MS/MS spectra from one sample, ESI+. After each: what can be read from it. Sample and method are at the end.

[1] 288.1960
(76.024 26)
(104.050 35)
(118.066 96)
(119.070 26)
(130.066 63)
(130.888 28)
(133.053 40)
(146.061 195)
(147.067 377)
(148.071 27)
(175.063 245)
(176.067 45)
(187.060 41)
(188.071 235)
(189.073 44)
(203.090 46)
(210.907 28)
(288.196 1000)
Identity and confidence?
Ion formula C18H26NO2+; adduct and structure open. This scan alone may not settle the call. tR 22.2 min.
Peaks:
104.050 C7H6N+
118.066 C8H8N+
133.053 C8H7NO+•
146.061 C9H8NO+
175.063 C10H9NO2+•
188.071 C11H10NO2+
288.196 precursor

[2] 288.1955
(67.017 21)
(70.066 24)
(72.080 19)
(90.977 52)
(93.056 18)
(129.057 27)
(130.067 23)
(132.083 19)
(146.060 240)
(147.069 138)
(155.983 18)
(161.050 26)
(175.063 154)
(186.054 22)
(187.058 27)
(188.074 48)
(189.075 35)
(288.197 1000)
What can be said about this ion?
Ion formula C18H26NO2+; adduct and structure open. This scan alone may not settle the call. tR 22.2 min.
Peaks:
67.017 C4H3O+
70.066 C4H8N+
129.057 C9H7N+•
146.060 C9H8NO+
175.063 C10H9NO2+•
288.197 precursor

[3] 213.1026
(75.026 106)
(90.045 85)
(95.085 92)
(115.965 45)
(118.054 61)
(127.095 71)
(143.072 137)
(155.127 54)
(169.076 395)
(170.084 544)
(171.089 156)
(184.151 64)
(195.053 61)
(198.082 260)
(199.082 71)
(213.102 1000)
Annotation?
Tentatively Harmine, COc1ccc2c(c1)[nH]c1c(C)nccc12 or a related isomer (C13H12N2O, [M+H]+). This scan alone may not settle the call. tR 22.2 min.
Possible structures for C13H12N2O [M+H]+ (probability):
Harmine, COc1ccc2c(c1)[nH]c1c(C)nccc12, p=39%
6-Methoxyharman, COc1ccc2[nH]c3c(C)nccc3c2c1, p=8%
not listed, p=53%
Peaks:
143.072 C10H9N+•
169.076 C11H9N2+ loss of C2H4O
170.084 C11H10N2+•
213.102 precursor

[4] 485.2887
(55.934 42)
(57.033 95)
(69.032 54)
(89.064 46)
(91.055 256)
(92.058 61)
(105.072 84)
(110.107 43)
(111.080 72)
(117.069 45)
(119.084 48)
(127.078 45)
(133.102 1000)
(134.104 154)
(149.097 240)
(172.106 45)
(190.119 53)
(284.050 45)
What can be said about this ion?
Tentatively CCCc1ccc(C2OC(C(O)CO)C3OC(c4ccc(CCC)cc4)OC(CCC)C3O2)cc1 (C29H40O6, [M+H]+). This scan alone may not settle the call. tR 22.2 min.
Possible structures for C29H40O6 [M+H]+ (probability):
CCCc1ccc(C2OC(C(O)CO)C3OC(c4ccc(CCC)cc4)OC(CCC)C3O2)cc1, p=56%
not listed, p=44%
Peaks:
57.033 C3H5O+
91.055 C7H7+
111.080 C7H11O+
117.069 C9H9+
133.102 C10H13+
149.097 C10H13O+

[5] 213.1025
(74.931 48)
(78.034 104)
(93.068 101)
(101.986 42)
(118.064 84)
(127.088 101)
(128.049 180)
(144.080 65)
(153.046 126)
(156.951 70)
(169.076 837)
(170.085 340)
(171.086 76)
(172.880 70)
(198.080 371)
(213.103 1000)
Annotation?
Likely Harmine, COc1ccc2c(c1)[nH]c1c(C)nccc12 (C13H12N2O, [M+H]+). Likely class: Harmala alkaloids. tR 22.2 min.
Possible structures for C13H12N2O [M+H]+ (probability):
Harmine, COc1ccc2c(c1)[nH]c1c(C)nccc12, p=83%
not listed, p=17%
Peaks:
78.034 C5H4N+
128.049 C9H6N+ loss of C4H7NO
144.080 C10H10N+ loss of C3H3NO
169.076 C11H9N2+ loss of C2H4O
170.085 C11H10N2+•
198.080 C12H10N2O+•
213.103 precursor

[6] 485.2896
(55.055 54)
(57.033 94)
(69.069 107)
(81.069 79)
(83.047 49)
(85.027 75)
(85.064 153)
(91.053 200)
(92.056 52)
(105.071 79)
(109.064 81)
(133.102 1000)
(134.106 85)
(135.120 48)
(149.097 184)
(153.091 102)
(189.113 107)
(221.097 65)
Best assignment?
Tentatively CCCc1ccc(C2OC(C(O)CO)C3OC(c4ccc(CCC)cc4)OC(CCC)C3O2)cc1 (C29H40O6, [M+H]+). tR 22.2 min.
Possible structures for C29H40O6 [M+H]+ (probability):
CCCc1ccc(C2OC(C(O)CO)C3OC(c4ccc(CCC)cc4)OC(CCC)C3O2)cc1, p=60%
not listed, p=40%
Peaks:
55.055 C4H7+
57.033 C3H5O+
81.069 C6H9+
105.071 C8H9+
109.064 C7H9O+
133.102 C10H13+
149.097 C10H13O+
153.091 C9H13O2+
189.113 C9H17O4+
221.097 C16H13O+

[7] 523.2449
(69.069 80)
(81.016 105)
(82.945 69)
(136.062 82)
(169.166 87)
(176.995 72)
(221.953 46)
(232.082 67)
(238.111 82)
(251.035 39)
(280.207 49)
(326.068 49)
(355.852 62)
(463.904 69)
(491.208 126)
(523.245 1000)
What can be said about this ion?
Ion formula probably C29H40KO6+. Another ion of the same compound would help confirm this. tR 22.2 min.

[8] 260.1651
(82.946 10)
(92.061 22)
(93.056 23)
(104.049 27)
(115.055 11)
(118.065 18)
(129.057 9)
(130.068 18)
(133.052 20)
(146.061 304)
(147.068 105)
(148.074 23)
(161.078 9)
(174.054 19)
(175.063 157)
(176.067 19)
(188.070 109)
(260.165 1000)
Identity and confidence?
Tentatively 2-heptyl-3-hydroxy-4(1H)-Quinolone, CCCCCCCc1nc2ccccc2c(O)c1O (C16H21NO2, [M+H]+). Likely class: Quinolines and derivatives. tR 22.2 min.
Possible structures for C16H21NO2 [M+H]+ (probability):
2-heptyl-3-hydroxy-4(1H)-Quinolone, CCCCCCCc1nc2ccccc2c(O)c1O, p=70%
not listed, p=30%
Peaks:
104.049 C7H6N+
118.065 C8H8N+
146.061 C9H8NO+
147.068 C9H9NO+•
175.063 C10H9NO2+•
188.070 C11H10NO2+ loss of C5H12
260.165 precursor

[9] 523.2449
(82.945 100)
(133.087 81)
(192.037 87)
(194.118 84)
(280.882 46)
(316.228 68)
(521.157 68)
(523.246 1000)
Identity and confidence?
Ion formula probably C29H40KO6+. Another ion of the same compound would help confirm this. tR 22.2 min.

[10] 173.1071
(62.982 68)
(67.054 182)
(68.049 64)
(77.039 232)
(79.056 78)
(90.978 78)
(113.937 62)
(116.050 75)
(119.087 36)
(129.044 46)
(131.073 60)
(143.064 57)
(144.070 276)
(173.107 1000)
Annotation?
Ion formula probably C11H13N2+. tR 22.3 min.

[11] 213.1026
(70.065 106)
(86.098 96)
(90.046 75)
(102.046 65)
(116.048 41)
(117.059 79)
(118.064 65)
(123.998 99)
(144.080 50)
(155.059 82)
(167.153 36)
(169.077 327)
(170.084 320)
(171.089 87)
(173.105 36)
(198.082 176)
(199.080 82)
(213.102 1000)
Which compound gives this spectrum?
Ion formula C13H13N2O+; adduct and structure open. This scan alone may not settle the call. tR 22.3 min.

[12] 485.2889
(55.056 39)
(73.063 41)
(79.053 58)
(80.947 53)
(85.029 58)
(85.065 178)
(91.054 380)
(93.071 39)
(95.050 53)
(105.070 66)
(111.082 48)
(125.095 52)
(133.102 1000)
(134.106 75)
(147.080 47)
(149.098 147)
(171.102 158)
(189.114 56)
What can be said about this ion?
Likely CCCc1ccc(C2OC(C(O)CO)C3OC(c4ccc(CCC)cc4)OC(CCC)C3O2)cc1 (C29H40O6, [M+H]+). Likely class: Benzene and substituted derivatives. tR 22.3 min.
Possible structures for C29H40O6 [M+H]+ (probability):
CCCc1ccc(C2OC(C(O)CO)C3OC(c4ccc(CCC)cc4)OC(CCC)C3O2)cc1, p=71%
not listed, p=29%
Peaks:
85.029 C4H5O2+
85.065 C5H9O+
91.054 C7H7+ benzyl/tropylium
95.050 C6H7O+
105.070 C8H9+
133.102 C10H13+
147.080 C10H11O+
171.102 C9H15O3+

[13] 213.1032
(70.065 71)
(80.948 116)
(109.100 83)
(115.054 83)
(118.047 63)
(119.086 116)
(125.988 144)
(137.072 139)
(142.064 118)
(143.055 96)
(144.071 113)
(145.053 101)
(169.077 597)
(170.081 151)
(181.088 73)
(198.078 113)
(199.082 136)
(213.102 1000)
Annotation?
Ion formula C13H13N2O+; adduct and structure open. This scan alone may not settle the call. tR 22.3 min.

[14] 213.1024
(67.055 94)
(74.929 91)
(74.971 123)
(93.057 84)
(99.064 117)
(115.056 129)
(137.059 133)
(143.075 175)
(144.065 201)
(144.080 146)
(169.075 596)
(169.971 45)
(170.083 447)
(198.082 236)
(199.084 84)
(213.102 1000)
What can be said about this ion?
Ion formula C13H13N2O+; adduct and structure open. tR 22.3 min.

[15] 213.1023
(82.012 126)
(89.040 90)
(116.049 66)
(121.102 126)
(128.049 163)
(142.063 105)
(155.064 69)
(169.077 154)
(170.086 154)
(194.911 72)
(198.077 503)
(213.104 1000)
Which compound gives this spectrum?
Tentatively Harmine, COc1ccc2c(c1)[nH]c1c(C)nccc12 (C13H12N2O, [M+H]+). tR 22.3 min.

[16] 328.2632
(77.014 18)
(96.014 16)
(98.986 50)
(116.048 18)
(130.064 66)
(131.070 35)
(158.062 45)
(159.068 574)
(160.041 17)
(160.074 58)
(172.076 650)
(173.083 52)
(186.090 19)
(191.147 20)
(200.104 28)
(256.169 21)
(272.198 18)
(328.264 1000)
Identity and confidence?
Ion formula probably C22H34NO+. The call may need more than this one scan. tR 22.4 min.
Possible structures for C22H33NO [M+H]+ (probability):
2-Tridecyl-1H-quinolin-4-one, CCCCCCCCCCCCCc1cc(=O)c2ccccc2[nH]1, p=29%
not listed, p=71%
Peaks:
130.064 C9H8N+
159.068 C10H9NO+•
172.076 C11H10NO+
328.264 precursor

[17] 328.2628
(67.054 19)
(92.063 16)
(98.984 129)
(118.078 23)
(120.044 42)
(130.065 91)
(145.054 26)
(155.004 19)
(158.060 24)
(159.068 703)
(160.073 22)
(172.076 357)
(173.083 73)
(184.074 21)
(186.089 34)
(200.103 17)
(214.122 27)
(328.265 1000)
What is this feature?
Tentatively 2-Tridecyl-1H-quinolin-4-one, CCCCCCCCCCCCCc1cc(=O)c2ccccc2[nH]1 or a related isomer (C22H33NO, [M+H]+). Likely class: Quinolines and derivatives. tR 22.4 min.
Possible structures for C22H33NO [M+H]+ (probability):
2-Tridecyl-1H-quinolin-4-one, CCCCCCCCCCCCCc1cc(=O)c2ccccc2[nH]1, p=65%
not listed, p=35%
Peaks:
120.044 C7H6NO+
130.065 C9H8N+
159.068 C10H9NO+•
172.076 C11H10NO+
173.083 C11H11NO+•
328.265 precursor

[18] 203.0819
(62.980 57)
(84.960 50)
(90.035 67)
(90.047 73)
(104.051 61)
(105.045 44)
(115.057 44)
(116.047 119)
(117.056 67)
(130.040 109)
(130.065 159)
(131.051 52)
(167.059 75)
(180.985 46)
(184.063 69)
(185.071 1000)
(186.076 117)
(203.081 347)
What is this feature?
Likely Vasicinone, O=c1c2ccccc2nc2n1CCC2O (C11H10N2O2, [M+H]+). Likely class: Diazanaphthalenes. This scan alone may not settle the call. tR 22.4 min.
Possible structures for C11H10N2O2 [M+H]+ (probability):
Vasicinone, O=c1c2ccccc2nc2n1CCC2O, p=83%
not listed, p=17%
Peaks:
105.045 C6H5N2+ loss of C5H6O2
130.065 C9H8N+ loss of C2H3NO2
185.071 C11H9N2O+ loss of H2O
203.081 precursor

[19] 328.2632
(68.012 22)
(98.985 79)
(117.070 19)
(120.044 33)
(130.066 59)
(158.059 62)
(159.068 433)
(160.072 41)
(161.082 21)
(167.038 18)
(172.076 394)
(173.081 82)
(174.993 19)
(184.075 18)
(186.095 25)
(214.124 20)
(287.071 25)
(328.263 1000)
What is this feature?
Tentatively 2-Tridecyl-1H-quinolin-4-one, CCCCCCCCCCCCCc1cc(=O)c2ccccc2[nH]1 or a related isomer (C22H33NO, [M+H]+). Likely class: Quinolines and derivatives. tR 22.4 min.
Possible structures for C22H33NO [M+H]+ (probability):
2-Tridecyl-1H-quinolin-4-one, CCCCCCCCCCCCCc1cc(=O)c2ccccc2[nH]1, p=64%
not listed, p=36%
Peaks:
68.012 C3H2NO+
117.070 C9H9+
120.044 C7H6NO+
130.066 C9H8N+
159.068 C10H9NO+•
172.076 C11H10NO+
328.263 precursor

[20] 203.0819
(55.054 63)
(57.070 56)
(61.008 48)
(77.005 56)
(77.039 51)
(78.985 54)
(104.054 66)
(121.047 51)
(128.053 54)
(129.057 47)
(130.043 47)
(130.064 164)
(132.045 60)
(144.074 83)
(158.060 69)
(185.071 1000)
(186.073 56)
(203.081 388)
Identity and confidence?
[M+H]+ of C11H10N2O2; probably Vasicinone, O=c1c2ccccc2nc2n1CCC2O or a near isomer. Likely class: Diazanaphthalenes. tR 22.4 min.
Possible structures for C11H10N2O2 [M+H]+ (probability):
Vasicinone, O=c1c2ccccc2nc2n1CCC2O, p=41%
not listed, p=59%
Peaks:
55.054 C4H7+
77.039 C6H5+
130.064 C9H8N+ loss of C2H3NO2
132.045 C8H6NO+ loss of C3H5NO
158.060 C10H8NO+ loss of CH3NO
185.071 C11H9N2O+ loss of H2O
203.081 precursor

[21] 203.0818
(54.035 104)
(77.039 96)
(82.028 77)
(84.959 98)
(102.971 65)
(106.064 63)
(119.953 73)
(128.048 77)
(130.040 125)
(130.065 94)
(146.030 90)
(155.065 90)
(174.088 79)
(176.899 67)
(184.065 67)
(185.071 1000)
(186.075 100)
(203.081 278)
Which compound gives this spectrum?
Ion formula probably C11H11N2O2+. The call may need more than this one scan. tR 22.4 min.
Possible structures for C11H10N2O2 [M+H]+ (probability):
Vasicinone, O=c1c2ccccc2nc2n1CCC2O, p=55%
not listed, p=45%
Peaks:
54.035 C3H4N+
77.039 C6H5+
130.065 C9H8N+ loss of C2H3NO2
185.071 C11H9N2O+ loss of H2O
203.081 precursor

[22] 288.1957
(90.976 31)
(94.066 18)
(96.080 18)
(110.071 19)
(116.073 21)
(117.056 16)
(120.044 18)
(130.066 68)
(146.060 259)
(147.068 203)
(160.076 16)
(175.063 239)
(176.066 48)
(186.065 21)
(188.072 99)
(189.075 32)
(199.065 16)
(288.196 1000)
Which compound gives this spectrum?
Ion formula probably C18H26NO2+. The call may need more than this one scan. tR 22.4 min.
Peaks:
96.080 C6H10N+
120.044 C7H6NO+
130.066 C9H8N+
146.060 C9H8NO+
147.068 C9H9NO+•
160.076 C10H10NO+
175.063 C10H9NO2+•
288.196 precursor

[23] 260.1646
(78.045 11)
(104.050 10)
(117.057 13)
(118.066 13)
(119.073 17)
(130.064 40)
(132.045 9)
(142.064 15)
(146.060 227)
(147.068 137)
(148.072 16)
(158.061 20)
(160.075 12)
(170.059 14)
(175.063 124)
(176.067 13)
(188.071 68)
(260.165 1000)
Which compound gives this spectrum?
Tentatively 2-heptyl-3-hydroxy-4(1H)-Quinolone, CCCCCCCc1nc2ccccc2c(O)c1O (C16H21NO2, [M+H]+). Likely class: Quinolines and derivatives. tR 22.5 min.
Possible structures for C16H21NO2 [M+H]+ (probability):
2-heptyl-3-hydroxy-4(1H)-Quinolone, CCCCCCCc1nc2ccccc2c(O)c1O, p=70%
not listed, p=30%
Peaks:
104.050 C7H6N+
118.066 C8H8N+
142.064 C10H8N+
146.060 C9H8NO+
147.068 C9H9NO+•
158.061 C10H8NO+
160.075 C10H10NO+
175.063 C10H9NO2+•
188.071 C11H10NO2+ loss of C5H12
260.165 precursor

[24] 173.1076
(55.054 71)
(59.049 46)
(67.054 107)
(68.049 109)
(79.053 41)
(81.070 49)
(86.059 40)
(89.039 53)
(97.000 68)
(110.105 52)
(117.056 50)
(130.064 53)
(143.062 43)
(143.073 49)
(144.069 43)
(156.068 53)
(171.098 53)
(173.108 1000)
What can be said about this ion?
Ion formula C11H13N2+; adduct and structure open. This scan alone may not settle the call. tR 22.5 min.
Peaks:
55.054 C4H7+
67.054 C5H7+
68.049 C4H6N+
81.070 C6H9+ loss of C5H4N2
89.039 C7H5+ loss of C4H8N2
143.073 C10H9N+•
144.069 C9H8N2+•
173.108 precursor

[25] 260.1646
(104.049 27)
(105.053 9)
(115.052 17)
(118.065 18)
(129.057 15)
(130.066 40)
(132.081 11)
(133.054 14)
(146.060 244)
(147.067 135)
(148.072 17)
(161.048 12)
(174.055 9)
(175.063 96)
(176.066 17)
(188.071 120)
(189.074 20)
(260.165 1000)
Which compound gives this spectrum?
Likely 2-heptyl-3-hydroxy-4(1H)-Quinolone, CCCCCCCc1nc2ccccc2c(O)c1O (C16H21NO2, [M+H]+). Likely class: Quinolines and derivatives. tR 22.5 min.
Possible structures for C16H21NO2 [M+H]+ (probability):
2-heptyl-3-hydroxy-4(1H)-Quinolone, CCCCCCCc1nc2ccccc2c(O)c1O, p=70%
not listed, p=30%
Peaks:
104.049 C7H6N+
118.065 C8H8N+
130.066 C9H8N+
132.081 C9H10N+
146.060 C9H8NO+
175.063 C10H9NO2+•
188.071 C11H10NO2+ (piece *CCc1nc2ccccc2c(O)c1O)
260.165 precursor

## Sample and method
Source: Pseudomonas aeruginosa
Instrument: timsTOF Pro
Strain: isolate MHH17704
Method: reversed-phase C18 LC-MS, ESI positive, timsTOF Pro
Medium: LB medium
Time: grown to OD600 about 2
Material: bacterial cell pellet
Extract: methanol
Dataset: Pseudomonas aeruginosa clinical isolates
Tags: Pseudomonas aeruginosa
